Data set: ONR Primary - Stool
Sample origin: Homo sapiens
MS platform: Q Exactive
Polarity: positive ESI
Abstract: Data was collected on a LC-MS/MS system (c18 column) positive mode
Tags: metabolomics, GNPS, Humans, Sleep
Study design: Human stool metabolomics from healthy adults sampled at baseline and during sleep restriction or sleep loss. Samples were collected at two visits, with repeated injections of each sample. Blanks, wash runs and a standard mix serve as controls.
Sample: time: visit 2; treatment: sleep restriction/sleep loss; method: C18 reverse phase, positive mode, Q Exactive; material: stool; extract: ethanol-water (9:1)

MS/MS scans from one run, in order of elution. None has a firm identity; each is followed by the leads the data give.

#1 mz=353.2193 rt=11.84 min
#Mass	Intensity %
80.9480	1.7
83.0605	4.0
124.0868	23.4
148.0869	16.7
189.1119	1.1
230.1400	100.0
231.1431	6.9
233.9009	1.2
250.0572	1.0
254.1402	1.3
Tentative composition C18H25N8+. This ion alone may not settle the call.
Peaks:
- 124.0868 = C6H10N3+
- 148.0869 = C8H10N3+
- 230.1400 = C12H16N5+ (C6H9N3 lost)

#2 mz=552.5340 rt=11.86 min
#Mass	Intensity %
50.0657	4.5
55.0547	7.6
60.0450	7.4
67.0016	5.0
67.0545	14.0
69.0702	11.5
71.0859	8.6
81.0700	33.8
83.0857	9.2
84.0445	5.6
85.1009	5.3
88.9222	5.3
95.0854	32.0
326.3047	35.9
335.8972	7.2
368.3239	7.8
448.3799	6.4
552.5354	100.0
Tentative composition C35H70NO3+.
Peaks:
- 55.0547 = C4H7+
- 60.0450 = C2H6NO+
- 67.0545 = C5H7+
- 69.0702 = C5H9+
- 71.0859 = C5H11+
- 81.0700 = C6H9+
- 83.0857 = C6H11+
- 84.0445 = C4H6NO+
- 85.1009 = C6H13+
- 95.0854 = C7H11+
- 326.3047 = C20H40NO2+
- 552.5354 = C35H70NO3+ (precursor)

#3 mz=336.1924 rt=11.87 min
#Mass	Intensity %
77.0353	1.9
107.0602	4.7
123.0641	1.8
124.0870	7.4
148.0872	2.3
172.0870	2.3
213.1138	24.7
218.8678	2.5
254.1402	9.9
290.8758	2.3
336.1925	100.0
Tentative composition C18H22N7+.
Peaks:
- 107.0602 = C6H7N2+
- 124.0870 = C6H10N3+
- 148.0872 = C8H10N3+ (C10H12N4 lost)
- 172.0870 = C10H10N3+ (C8H12N4 lost)
- 213.1138 = C12H13N4+ (C6H9N3 lost)
- 254.1402 = C14H16N5+ (C4H6N2 lost)
- 336.1925 = C18H22N7+ (precursor)

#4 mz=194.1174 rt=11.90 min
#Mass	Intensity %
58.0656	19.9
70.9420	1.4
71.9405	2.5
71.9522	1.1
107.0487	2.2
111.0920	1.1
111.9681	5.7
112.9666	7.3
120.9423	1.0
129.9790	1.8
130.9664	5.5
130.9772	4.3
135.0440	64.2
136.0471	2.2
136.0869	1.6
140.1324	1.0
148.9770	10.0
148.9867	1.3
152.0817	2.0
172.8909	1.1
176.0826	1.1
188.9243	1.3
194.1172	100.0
Ion C11H16NO2+, likely [M]+ of C11H16NO2; structure open.
Peaks:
- 58.0656 = C3H8N+ (C8H8O2 lost)
- 135.0440 = C8H7O2+ (C3H9N lost)
- 194.1172 = C11H16NO2+ (precursor)
Candidates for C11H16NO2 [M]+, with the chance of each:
- (4-carboxyphenyl)methyl-trimethylazanium, C[N+](C)(C)Cc1ccc(C(=O)O)cc1, p=33%
- not listed, p=67%

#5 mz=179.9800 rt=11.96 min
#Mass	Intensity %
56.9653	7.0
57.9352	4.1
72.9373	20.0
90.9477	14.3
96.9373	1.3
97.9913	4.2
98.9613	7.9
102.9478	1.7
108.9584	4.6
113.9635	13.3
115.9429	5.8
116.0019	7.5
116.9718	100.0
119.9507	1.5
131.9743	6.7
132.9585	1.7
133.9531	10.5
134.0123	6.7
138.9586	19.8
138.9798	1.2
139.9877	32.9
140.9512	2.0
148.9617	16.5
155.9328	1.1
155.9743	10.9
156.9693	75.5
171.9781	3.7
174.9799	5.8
Likely inorganic or metal-containing ion.

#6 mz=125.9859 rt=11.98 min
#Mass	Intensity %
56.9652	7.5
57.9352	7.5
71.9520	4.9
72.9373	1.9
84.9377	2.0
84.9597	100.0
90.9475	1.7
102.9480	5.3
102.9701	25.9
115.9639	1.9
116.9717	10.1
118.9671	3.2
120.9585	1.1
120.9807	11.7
Likely inorganic or metal-containing ion.

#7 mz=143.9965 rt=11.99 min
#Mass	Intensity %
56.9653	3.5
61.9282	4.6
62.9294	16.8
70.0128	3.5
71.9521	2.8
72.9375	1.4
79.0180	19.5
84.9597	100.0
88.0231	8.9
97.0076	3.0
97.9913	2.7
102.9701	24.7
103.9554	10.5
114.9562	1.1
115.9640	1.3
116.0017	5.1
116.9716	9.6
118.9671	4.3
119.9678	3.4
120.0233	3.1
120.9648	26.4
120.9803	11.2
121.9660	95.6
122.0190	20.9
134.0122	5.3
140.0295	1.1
Likely inorganic or metal-containing ion.

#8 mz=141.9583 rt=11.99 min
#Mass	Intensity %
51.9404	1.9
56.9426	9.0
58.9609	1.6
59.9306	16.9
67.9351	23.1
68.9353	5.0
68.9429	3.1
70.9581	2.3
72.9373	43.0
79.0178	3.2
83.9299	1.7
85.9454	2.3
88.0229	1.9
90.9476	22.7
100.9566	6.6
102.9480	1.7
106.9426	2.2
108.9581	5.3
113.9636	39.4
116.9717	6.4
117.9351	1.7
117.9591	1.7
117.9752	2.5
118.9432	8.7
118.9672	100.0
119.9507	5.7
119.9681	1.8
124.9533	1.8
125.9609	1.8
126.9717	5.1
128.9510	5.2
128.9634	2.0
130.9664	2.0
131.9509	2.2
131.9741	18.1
Likely inorganic or metal-containing ion.

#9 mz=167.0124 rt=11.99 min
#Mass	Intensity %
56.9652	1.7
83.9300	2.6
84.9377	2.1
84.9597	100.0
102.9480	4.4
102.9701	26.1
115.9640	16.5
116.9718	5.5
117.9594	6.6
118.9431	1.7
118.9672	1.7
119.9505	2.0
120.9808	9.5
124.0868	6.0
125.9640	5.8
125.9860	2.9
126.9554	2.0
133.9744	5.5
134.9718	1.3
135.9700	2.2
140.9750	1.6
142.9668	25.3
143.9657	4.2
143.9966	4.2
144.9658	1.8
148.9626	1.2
Likely inorganic or metal-containing ion.

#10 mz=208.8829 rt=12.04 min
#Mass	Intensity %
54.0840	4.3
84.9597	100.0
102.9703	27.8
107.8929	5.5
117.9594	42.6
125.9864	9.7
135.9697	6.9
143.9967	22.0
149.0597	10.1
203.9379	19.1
Likely inorganic or metal-containing ion.

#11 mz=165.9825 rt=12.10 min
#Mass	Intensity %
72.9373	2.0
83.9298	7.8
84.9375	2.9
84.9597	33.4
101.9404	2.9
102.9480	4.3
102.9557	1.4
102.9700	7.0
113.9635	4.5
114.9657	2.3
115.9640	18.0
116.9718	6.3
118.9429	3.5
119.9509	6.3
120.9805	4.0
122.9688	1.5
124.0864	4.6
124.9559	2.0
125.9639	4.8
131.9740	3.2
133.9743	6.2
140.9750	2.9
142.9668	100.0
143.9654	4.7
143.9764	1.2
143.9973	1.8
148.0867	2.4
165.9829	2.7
Likely inorganic or metal-containing ion.

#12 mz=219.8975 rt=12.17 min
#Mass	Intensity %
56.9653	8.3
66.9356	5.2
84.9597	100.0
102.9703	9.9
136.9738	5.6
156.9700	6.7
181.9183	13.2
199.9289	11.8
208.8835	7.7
Likely inorganic or metal-containing ion.

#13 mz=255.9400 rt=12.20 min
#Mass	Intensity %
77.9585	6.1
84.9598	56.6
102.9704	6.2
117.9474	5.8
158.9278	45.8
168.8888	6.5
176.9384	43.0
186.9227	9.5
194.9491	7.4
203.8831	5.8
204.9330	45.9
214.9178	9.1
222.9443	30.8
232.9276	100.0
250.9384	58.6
Likely inorganic or metal-containing ion.

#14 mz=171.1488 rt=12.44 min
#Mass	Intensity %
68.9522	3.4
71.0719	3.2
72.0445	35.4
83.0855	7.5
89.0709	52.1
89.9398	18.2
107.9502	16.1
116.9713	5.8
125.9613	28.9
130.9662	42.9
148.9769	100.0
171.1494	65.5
Tentative composition C9H19N2O+. Much of the strong signal is not assigned to this ion.
